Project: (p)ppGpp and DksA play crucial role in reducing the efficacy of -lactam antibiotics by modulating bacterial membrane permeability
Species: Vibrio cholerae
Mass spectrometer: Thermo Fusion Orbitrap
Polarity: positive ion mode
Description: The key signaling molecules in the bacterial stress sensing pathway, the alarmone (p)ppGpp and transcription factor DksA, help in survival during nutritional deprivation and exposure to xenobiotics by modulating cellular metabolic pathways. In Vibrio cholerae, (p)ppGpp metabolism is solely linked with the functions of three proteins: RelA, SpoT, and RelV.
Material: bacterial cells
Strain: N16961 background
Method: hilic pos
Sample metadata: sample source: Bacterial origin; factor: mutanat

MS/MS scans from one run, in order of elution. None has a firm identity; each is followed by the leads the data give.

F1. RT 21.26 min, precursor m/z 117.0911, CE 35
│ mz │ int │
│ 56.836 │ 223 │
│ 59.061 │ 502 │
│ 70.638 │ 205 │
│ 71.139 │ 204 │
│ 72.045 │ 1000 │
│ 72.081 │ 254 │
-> C6H13O2+; most likely C6H12O2 as [M+H]+. No structure assigned. Much of the strong signal is not assigned to this ion.

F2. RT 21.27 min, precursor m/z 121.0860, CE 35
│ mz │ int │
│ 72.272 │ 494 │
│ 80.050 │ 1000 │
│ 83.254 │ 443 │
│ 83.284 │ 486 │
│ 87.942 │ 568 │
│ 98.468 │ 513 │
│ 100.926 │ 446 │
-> Ion formula probably C5H13O3+. Much of the strong signal is not assigned to this ion.

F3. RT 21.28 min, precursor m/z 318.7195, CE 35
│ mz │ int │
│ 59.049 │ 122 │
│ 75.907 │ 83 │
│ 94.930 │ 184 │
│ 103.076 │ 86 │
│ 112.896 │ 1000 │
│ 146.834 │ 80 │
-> Reads as inorganic or metal-containing ion. (p = 0.80) The spectrum may be mixed.

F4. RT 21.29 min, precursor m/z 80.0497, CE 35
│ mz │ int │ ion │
│ 53.039 │ 86 │ C4H5+ (loss of HCN) │
│ 60.031 │ 9 │  │
│ 71.560 │ 10 │  │
│ 80.050 │ 1000 │ C5H6N+ precursor │
-> The ion is C5H6N+. This scan alone may not settle the call. (p = 0.98)

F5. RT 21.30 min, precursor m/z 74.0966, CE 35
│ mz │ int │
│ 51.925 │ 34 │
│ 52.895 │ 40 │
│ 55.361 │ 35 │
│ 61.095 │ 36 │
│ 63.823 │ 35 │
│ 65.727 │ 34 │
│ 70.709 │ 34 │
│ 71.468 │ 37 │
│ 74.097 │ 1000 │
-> Ion formula probably C4H12N+. This scan alone may not settle the call.

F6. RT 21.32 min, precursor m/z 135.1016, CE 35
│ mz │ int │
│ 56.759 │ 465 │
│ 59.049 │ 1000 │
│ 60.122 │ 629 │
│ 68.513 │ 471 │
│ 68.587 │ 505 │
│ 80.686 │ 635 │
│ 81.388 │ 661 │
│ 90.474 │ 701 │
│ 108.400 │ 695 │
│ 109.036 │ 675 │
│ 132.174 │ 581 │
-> C6H15O3+; most likely C6H14O3 as [M+H]+. No structure assigned. Much of the strong signal is not assigned to this ion.

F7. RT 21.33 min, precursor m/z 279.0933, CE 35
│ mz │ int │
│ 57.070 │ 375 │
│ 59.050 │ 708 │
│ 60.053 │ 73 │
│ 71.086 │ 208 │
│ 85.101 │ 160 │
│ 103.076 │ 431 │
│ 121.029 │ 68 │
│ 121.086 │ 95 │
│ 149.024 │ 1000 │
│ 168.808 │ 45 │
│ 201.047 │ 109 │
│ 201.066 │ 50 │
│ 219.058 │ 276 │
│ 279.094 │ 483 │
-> Ion formula probably C18H16OP+. The spectrum may be mixed.

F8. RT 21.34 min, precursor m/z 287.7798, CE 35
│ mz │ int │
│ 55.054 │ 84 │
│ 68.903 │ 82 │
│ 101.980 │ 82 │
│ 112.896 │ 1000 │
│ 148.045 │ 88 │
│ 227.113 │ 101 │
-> Reads as inorganic or metal-containing ion. (p = 0.65)

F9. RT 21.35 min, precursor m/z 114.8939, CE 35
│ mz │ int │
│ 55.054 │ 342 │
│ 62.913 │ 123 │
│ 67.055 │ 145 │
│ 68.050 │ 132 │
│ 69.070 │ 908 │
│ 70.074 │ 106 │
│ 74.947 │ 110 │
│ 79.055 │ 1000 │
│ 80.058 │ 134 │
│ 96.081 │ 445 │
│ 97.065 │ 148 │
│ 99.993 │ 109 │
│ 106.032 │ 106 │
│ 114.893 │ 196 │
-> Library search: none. Formula: undetermined.

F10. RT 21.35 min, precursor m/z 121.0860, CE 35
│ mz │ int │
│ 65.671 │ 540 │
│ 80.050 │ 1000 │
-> The ion is C5H13O3+. This scan alone may not settle the call. Much of the strong signal is not assigned to this ion.

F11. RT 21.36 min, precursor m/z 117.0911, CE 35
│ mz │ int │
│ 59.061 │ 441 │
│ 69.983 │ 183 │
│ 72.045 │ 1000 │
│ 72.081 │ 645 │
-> Ion formula probably C6H13O2+. May be an in-source fragment. Much of the strong signal is not assigned to this ion.

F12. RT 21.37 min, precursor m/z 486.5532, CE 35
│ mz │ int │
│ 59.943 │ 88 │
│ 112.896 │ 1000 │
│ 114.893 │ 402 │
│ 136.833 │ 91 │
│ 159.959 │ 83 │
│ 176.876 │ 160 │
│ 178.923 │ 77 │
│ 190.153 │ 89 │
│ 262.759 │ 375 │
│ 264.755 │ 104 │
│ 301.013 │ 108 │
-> Reads as inorganic or metal-containing ion. (p = 0.80)

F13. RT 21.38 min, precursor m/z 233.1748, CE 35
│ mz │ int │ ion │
│ 57.034 │ 1000 │ C3H5O+ │
│ 59.049 │ 348 │ C3H7O+ │
│ 135.512 │ 64 │  │
│ 152.496 │ 71 │  │
│ 164.168 │ 64 │  │
│ 170.740 │ 70 │  │
│ 173.537 │ 151 │  │
│ 177.465 │ 67 │  │
│ 180.578 │ 60 │  │
│ 193.461 │ 59 │  │
-> The ion is C12H25O4+. (p = 0.97).
Structure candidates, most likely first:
  0.05 Tetrapropylene glycol, CC(O)COC(C)COC(C)COC(C)CO as [M+H-H2O]+
  0.05 CC=COCC(C)OCC(C)OCC(C)O as [M+H]+
  0.04 CC=COC(C)COCC(C)OCC(C)O as [M+H]+ (in silico)
  0.04 3-[3-(3-prop-2-enoxypropoxy)propoxy]propan-1-ol, C=CCOCCCOCCCOCCCO as [M+H]+
  0.82 none of these

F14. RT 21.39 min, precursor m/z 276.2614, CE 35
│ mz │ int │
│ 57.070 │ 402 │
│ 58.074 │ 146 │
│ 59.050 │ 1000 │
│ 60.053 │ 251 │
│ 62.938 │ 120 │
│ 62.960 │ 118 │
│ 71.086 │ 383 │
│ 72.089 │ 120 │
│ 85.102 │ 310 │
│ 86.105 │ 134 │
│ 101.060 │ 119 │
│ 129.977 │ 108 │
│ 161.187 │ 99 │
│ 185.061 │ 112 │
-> C16H35O3+; most likely C16H34O3 as [M+H]+. No structure assigned. What was isolated is the M+1 isotope of that ion. (p = 0.91)

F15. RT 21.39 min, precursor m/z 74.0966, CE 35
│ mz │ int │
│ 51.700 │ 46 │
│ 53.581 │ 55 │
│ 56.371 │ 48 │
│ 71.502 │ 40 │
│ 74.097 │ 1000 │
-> Ion formula probably C4H12N+. This scan alone may not settle the call.

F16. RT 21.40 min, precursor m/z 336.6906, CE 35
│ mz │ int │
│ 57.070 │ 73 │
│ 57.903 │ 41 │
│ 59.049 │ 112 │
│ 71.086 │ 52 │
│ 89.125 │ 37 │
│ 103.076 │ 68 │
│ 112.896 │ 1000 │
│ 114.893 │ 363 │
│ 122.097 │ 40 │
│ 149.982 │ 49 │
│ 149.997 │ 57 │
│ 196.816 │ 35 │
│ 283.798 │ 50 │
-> Reads as inorganic or metal-containing ion. (p = 0.80)

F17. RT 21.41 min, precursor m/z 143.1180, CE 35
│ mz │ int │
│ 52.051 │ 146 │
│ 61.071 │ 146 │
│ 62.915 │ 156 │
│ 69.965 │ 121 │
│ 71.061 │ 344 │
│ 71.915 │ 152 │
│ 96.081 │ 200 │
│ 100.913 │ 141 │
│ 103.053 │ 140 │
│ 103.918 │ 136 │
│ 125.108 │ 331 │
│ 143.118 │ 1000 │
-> The ion is C7H15N2O+.

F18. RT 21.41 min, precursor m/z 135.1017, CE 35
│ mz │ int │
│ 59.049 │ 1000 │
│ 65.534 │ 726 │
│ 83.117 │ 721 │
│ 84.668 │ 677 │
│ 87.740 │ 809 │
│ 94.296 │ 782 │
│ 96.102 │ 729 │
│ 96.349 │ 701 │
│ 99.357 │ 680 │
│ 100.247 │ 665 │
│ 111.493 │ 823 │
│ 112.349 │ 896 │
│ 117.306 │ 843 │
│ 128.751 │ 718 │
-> C6H15O3+; most likely C6H14O3 as [M+H]+. No structure assigned. Much of the strong signal is not assigned to this ion.

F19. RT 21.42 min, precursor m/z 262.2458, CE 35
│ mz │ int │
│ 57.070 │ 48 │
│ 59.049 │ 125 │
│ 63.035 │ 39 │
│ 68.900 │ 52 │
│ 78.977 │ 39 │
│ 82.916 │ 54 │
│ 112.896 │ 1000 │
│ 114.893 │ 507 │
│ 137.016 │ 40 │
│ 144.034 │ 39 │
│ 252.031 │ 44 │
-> The ion is C15H33O3+. What was isolated is the M+1 isotope of that ion. The spectrum may be mixed.

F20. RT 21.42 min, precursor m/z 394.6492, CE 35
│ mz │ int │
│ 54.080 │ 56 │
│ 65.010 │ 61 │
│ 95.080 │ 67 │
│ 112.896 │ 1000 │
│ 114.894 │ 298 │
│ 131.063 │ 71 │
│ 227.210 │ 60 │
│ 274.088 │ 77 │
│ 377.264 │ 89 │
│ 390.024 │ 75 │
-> Reads as inorganic or metal-containing ion. This scan alone may not settle the call. (p = 0.78)

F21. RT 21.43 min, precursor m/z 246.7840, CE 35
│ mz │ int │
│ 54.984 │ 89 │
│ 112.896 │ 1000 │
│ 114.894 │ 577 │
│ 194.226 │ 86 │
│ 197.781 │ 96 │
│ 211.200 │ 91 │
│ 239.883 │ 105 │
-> Reads as inorganic or metal-containing ion. This scan alone may not settle the call. (p = 0.78)

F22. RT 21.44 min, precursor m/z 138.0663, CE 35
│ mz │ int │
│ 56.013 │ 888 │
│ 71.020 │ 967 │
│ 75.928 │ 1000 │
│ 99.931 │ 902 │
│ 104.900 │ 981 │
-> Ion formula probably C6H8N3O+. Much of the strong signal is not assigned to this ion.

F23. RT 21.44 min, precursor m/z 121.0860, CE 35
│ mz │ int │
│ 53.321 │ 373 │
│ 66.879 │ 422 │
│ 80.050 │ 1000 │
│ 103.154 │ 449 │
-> Ion formula probably C5H13O3+. This scan alone may not settle the call. Much of the strong signal is not assigned to this ion.

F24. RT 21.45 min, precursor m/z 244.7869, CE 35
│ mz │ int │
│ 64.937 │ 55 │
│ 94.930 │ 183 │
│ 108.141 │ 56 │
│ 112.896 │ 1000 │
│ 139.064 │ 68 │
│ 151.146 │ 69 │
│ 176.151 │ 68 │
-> Reads as inorganic or metal-containing ion. (p = 0.65)

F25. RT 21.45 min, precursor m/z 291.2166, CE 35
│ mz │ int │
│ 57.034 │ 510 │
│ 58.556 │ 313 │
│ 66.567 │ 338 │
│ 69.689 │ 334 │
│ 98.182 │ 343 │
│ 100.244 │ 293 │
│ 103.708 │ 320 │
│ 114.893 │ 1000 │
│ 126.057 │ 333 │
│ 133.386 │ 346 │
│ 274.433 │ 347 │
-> Ion formula probably C15H31O5+. Much of the strong signal is not assigned to this ion.

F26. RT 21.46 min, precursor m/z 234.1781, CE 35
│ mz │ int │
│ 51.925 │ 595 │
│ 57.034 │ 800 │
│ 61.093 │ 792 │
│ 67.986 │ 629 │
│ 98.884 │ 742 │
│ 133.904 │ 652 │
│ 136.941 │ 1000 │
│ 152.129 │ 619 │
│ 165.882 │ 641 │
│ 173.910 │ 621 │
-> Ion formula probably C12H25O4+. What was isolated is the M+1 isotope of that ion. The spectrum may be mixed.

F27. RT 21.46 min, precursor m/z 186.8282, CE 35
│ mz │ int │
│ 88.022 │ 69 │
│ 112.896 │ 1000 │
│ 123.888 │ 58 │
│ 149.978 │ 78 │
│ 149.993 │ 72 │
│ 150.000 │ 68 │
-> Reads as inorganic or metal-containing ion. This scan alone may not settle the call. (p = 0.78)

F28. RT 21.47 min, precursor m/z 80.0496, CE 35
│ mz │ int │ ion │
│ 53.039 │ 92 │ C4H5+ (loss of HCN) │
│ 58.327 │ 10 │  │
│ 59.060 │ 10 │  │
│ 65.671 │ 10 │  │
│ 80.050 │ 1000 │ C5H6N+ precursor │
-> The ion is C5H6N+. This scan alone may not settle the call. (p = 0.97)

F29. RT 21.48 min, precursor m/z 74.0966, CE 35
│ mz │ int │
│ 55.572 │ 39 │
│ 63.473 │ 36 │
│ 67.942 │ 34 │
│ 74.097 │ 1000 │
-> Ion formula probably C4H12N+. This scan alone may not settle the call.
